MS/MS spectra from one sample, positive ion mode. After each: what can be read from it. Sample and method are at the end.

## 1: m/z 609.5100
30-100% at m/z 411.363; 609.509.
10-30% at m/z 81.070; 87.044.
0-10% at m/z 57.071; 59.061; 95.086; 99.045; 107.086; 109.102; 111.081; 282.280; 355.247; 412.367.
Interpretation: Best ion formula, uncertain: C37H69O6+. Another ion of the same compound would help confirm this. It comes off at 433 s.

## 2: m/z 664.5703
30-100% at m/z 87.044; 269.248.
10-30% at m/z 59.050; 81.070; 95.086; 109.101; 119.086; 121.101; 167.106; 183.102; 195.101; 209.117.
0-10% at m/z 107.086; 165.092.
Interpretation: By mass alone: 119.086 C9H11+, 109.101 C8H13+, 107.086 C8H11+, 95.086 C7H11+, 87.044 C4H7O2+, 81.070 C6H9+, 59.050 C3H7O+. Ranked ion formulas (unconfirmed): C44H74NO3+ 0.27. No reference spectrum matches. It comes off at 437 s.

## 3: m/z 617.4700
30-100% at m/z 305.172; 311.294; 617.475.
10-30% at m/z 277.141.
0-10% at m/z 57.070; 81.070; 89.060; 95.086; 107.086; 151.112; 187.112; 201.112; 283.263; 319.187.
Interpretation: By mass alone: 151.112 C10H15O+, 107.086 C8H11+, 95.086 C7H11+, 89.060 C4H9O2+, 81.070 C6H9+, 57.070 C4H9+. Formula: undetermined. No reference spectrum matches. It comes off at 439 s.

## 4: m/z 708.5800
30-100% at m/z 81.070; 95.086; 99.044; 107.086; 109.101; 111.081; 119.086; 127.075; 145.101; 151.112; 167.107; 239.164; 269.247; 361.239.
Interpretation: By mass alone: 145.101 C11H13+, 119.086 C9H11+, 111.081 C7H11O+, 109.101 C8H13+, 107.086 C8H11+, 95.086 C7H11+, 81.070 C6H9+. Ranked ion formulas (unconfirmed): C42H78NO7+ 0.31. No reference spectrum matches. It comes off at 434 s.

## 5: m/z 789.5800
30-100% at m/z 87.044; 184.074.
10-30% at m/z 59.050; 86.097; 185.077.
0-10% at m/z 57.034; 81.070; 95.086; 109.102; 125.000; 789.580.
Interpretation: By mass alone: 95.086 C7H11+, 87.044 C4H7O2+, 86.097 C5H12N+, 81.070 C6H9+, 59.050 C3H7O+. Formula: undetermined. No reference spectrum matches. It comes off at 434 s.

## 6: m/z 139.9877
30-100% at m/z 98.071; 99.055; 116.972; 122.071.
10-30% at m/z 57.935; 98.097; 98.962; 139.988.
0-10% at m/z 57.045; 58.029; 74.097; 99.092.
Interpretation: Likely inorganic or metal-containing ion. This scan alone may not settle the call. (p = 0.78). It comes off at 440 s.

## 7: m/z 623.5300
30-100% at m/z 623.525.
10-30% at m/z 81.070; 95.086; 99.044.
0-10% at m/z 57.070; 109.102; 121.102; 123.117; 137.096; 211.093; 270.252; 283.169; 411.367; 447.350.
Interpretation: By mass alone: 123.117 C9H15+, 109.102 C8H13+, 95.086 C7H11+, 81.070 C6H9+, 57.070 C4H9+. Formula: undetermined. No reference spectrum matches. It comes off at 439 s.

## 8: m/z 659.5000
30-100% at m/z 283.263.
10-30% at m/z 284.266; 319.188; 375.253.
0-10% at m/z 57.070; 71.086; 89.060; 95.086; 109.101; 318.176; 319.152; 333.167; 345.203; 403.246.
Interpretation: By mass alone: 95.086 C7H11+, 89.060 C4H9O2+, 71.086 C5H11+, 57.070 C4H9+. Formula: undetermined. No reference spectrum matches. It comes off at 433 s.

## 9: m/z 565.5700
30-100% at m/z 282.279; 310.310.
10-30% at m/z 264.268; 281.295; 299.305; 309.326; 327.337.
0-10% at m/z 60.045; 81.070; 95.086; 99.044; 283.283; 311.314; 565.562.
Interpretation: [M+H]+ of C36H72N2O2; probably N-[2-(hexadecanoylamino)ethyl]octadecanamide, CCCCCCCCCCCCCCCCCC(=O)NCCNC(=O)CCCCCCCCCCCCCCC or a near isomer. (p = 0.72). It comes off at 433 s.
Assigned peaks: 565.562 C36H73N2O2+ (precursor) | 327.337 C20H43N2O+ | 310.310 C20H40NO+ | 309.326 C20H41N2+ | 299.305 C18H39N2O+ | 282.279 C18H36NO+ | 281.295 C18H37N2+ | 264.268 C18H34N+ | 99.044 C5H7O2+ | 95.086 C7H11+ | 81.070 C6H9+ | 60.045 C2H6NO+
Ranked candidates for C36H72N2O2 [M+H]+: N-[2-(hexadecanoylamino)ethyl]octadecanamide, CCCCCCCCCCCCCCCCCC(=O)NCCNC(=O)CCCCCCCCCCCCCCC (72%) | something else (28%)

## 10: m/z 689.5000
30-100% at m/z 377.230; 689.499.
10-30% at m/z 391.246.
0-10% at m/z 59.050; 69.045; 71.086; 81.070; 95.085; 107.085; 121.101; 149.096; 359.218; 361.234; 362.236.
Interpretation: By mass alone: 107.085 C8H11+, 95.085 C7H11+, 81.070 C6H9+, 71.086 C5H11+, 69.045 C3H5N2+, 59.050 C3H7O+. Formula: undetermined. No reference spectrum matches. It comes off at 436 s.

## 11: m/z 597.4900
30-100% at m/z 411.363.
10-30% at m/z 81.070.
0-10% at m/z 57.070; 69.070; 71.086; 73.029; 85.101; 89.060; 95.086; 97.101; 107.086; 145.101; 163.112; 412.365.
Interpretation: By mass alone: 145.101 C11H13+, 97.101 C7H13+, 95.086 C7H11+, 89.060 C4H9O2+, 85.101 C6H13+, 81.070 C6H9+, 73.029 C3H5O2+, 71.086 C5H11+, 57.070 C4H9+. Ranked ion formulas (unconfirmed): C39H65O4+ 0.38. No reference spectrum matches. It comes off at 435 s.

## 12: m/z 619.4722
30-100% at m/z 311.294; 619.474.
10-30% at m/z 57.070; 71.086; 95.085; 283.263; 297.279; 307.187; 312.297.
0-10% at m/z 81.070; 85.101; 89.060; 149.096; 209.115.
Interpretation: By mass alone: 95.085 C7H11+, 89.060 C4H9O2+, 85.101 C6H13+, 81.070 C6H9+, 71.086 C5H11+, 57.070 C4H9+. Formula: undetermined. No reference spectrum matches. It comes off at 433 s.

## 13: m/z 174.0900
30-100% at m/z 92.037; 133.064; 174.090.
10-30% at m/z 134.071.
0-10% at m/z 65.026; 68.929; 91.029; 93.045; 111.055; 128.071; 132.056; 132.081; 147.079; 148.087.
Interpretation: By mass alone: 132.081 C9H10N+, 128.071 C6H10NO2+. Formula: undetermined. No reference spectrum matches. It comes off at 430 s.

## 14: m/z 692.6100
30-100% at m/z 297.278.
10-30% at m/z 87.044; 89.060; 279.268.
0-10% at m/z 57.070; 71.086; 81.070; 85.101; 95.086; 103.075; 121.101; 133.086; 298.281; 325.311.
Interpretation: By mass alone: 95.086 C7H11+, 89.060 C4H9O2+, 87.044 C4H7O2+, 85.101 C6H13+, 81.070 C6H9+, 71.086 C5H11+, 57.070 C4H9+. Ranked ion formulas (unconfirmed): C43H83NO3P+ 0.10. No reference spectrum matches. It comes off at 432 s.

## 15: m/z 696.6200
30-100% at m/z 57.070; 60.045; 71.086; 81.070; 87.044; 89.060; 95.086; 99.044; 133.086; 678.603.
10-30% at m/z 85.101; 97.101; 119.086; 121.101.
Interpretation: By mass alone: 119.086 C9H11+, 97.101 C7H13+, 95.086 C7H11+, 89.060 C4H9O2+, 87.044 C4H7O2+, 85.101 C6H13+, 81.070 C6H9+, 71.086 C5H11+, 60.045 C2H6NO+, 57.070 C4H9+. Possible markers: 89.060 (polyethylene glycol unit). Formula: undetermined. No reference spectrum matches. It comes off at 434 s.

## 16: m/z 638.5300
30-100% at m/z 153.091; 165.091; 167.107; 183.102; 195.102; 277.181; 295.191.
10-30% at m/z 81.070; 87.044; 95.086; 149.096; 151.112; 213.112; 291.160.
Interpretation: By mass alone: 95.086 C7H11+, 87.044 C4H7O2+, 81.070 C6H9+. Formula: undetermined. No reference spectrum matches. It comes off at 436 s.

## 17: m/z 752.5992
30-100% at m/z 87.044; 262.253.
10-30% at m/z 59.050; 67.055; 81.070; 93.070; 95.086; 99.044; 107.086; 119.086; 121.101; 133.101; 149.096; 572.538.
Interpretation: A weak lead: HexCer 38:3;O2, C44H81NO8, [M+H]+. This scan alone may not settle the call. (p = 0.64). It comes off at 440 s.
Assigned peaks: 262.253 C18H32N+ | 119.086 C9H11+ | 107.086 C8H11+ | 99.044 C5H7O2+ | 95.086 C7H11+ | 93.070 C7H9+ | 87.044 C4H7O2+ | 81.070 C6H9+ | 67.055 C5H7+ | 59.050 C3H7O+

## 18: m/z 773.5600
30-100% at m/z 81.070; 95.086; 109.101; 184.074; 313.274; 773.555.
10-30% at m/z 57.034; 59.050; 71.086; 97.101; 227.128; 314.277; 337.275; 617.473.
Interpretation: By mass alone: 109.101 C8H13+, 97.101 C7H13+, 95.086 C7H11+, 81.070 C6H9+, 71.086 C5H11+, 59.050 C3H7O+, 57.034 C3H5O+. Formula: undetermined. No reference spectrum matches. It comes off at 432 s.

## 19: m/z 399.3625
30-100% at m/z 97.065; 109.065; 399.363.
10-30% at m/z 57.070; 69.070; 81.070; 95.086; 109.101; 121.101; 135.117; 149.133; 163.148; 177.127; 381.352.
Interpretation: [M+H]+ of C28H46O; best candidate, uncertain: campest-4-en-3-one, CC(C)C(C)CCC(C)C1CCC2C3CCC4=CC(=O)CCC4(C)C3CCC12C. Likely class: Steroids and steroid derivatives. (p = 0.65). It comes off at 436 s.
Assigned peaks: 399.363 C28H47O+ (precursor) | 381.352 C28H45+ (H2O lost) | 177.127 C12H17O+ | 163.148 C12H19+ | 149.133 C11H17+ | 135.117 C10H15+ | 109.101 C8H13+ | 109.065 C7H9O+ | 97.065 C6H9O+ | 95.086 C7H11+ | 81.070 C6H9+ | 69.070 C5H9+ | 57.070 C4H9+
Ranked candidates for C28H46O [M+H]+: campest-4-en-3-one, CC(C)C(C)CCC(C)C1CCC2C3CCC4=CC(=O)CCC4(C)C3CCC12C (65%) | CCC(C)CCCC(C)C1CCC2C3CCC4=CC(=O)CCC4(C)C3CCC12C (3%) | something else (32%)

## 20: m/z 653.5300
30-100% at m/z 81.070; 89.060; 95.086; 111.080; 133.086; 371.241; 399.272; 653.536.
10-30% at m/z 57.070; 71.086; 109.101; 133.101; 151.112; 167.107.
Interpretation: By mass alone: 109.101 C8H13+, 95.086 C7H11+, 89.060 C4H9O2+, 81.070 C6H9+, 71.086 C5H11+, 57.070 C4H9+. Possible markers: 89.060 (polyethylene glycol unit). Formula: undetermined. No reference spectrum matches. It comes off at 437 s.

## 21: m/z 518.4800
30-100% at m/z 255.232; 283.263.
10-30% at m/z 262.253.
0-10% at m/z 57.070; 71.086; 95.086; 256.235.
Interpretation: By mass alone: 95.086 C7H11+. Ranked ion formulas (unconfirmed): C30H64NO5+ 0.31. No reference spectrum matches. It comes off at 432 s.

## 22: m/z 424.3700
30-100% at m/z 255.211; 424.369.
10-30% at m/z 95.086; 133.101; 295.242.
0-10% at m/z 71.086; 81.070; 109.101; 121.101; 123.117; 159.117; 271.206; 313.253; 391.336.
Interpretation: By mass alone: 159.117 C12H15+, 123.117 C9H15+, 109.101 C8H13+, 95.086 C7H11+, 81.070 C6H9+, 71.086 C5H11+. Formula: undetermined. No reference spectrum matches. It comes off at 435 s.

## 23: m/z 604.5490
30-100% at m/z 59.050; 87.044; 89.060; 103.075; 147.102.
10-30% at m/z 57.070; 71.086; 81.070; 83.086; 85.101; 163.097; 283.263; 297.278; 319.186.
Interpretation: By mass alone: 89.060 C4H9O2+, 87.044 C4H7O2+, 85.101 C6H13+, 83.086 C6H11+, 81.070 C6H9+, 71.086 C5H11+, 59.050 C3H7O+, 57.070 C4H9+. Possible markers: 89.060 (polyethylene glycol unit). Ranked ion formulas (unconfirmed): C35H74NO6+ 0.27. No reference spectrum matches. It comes off at 433 s.

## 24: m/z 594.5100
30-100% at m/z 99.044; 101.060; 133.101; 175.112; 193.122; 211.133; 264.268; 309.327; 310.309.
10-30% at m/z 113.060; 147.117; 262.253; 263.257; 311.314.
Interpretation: Best ion formula, uncertain: C36H68NO5+. This scan alone may not settle the call. (p = 0.62). It comes off at 429 s.
Assigned peaks: 310.309 C20H40NO+ | 264.268 C18H34N+ | 262.253 C18H32N+ | 211.133 C12H19O3+ | 193.122 C12H17O2+ | 175.112 C12H15O+ | 147.117 C11H15+ | 113.060 C6H9O2+ | 101.060 C5H9O2+ | 99.044 C5H7O2+

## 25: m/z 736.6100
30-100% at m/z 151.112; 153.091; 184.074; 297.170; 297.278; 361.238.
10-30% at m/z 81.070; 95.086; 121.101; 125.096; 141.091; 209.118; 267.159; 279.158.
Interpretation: Ranked ion formulas (unconfirmed): C44H82NO7+ 0.66. If right, neutral C44H81NO7, [M+H]+. Under C44H82NO7+: main product ions: 361.238 C22H33O4+, 297.278 C19H37O2+, 297.170 C16H25O5+, 279.158 C16H23O4+, 267.159 C15H23O4+, 209.118 C12H17O3+, 153.091 C9H13O2+, 151.112 C10H15O+, 141.091 C8H13O2+, 95.086 C7H11+, 81.070 C6H9+. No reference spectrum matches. It comes off at 429 s.

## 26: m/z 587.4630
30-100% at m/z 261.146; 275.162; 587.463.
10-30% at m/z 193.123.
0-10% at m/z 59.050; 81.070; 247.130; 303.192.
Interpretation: By mass alone: 59.050 C3H7O+. Ranked ion formulas (unconfirmed): C32H63N2O7+ 0.37. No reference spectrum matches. It comes off at 431 s.

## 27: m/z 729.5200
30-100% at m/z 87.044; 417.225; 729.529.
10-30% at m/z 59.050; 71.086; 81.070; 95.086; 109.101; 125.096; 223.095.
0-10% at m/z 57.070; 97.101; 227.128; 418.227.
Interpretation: By mass alone: 109.101 C8H13+, 97.101 C7H13+, 95.086 C7H11+, 87.044 C4H7O2+, 81.070 C6H9+, 71.086 C5H11+, 59.050 C3H7O+, 57.070 C4H9+. Formula: undetermined. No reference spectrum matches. It comes off at 432 s.

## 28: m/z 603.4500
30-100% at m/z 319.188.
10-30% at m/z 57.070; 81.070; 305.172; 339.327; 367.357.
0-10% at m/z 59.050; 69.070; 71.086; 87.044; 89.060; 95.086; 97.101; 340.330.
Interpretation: By mass alone: 97.101 C7H13+, 95.086 C7H11+, 89.060 C4H9O2+, 87.044 C4H7O2+, 81.070 C6H9+, 71.086 C5H11+, 69.070 C5H9+, 59.050 C3H7O+, 57.070 C4H9+. Formula: undetermined. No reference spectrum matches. It comes off at 430 s.

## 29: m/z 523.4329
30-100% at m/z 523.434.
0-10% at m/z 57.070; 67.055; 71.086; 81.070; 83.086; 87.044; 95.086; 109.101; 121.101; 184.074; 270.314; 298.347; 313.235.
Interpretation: By mass alone: 109.101 C8H13+, 95.086 C7H11+, 87.044 C4H7O2+, 83.086 C6H11+, 81.070 C6H9+, 71.086 C5H11+, 67.055 C5H7+, 57.070 C4H9+. Formula: undetermined. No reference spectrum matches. It comes off at 432 s.

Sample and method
Sample origin: Homo sapiens
MS platform: Q Exactive
Study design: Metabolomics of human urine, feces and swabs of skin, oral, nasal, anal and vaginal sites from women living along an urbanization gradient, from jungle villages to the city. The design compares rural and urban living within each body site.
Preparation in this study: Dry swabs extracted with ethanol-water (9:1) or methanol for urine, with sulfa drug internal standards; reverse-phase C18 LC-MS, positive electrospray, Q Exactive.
Run details: clinical group: healthy; method: C18 positive ESI, Q Exactive; extract: ethanol-water (9:1); material: oral cavity
Dataset: Amerindians UrbanizationGradient
Accession: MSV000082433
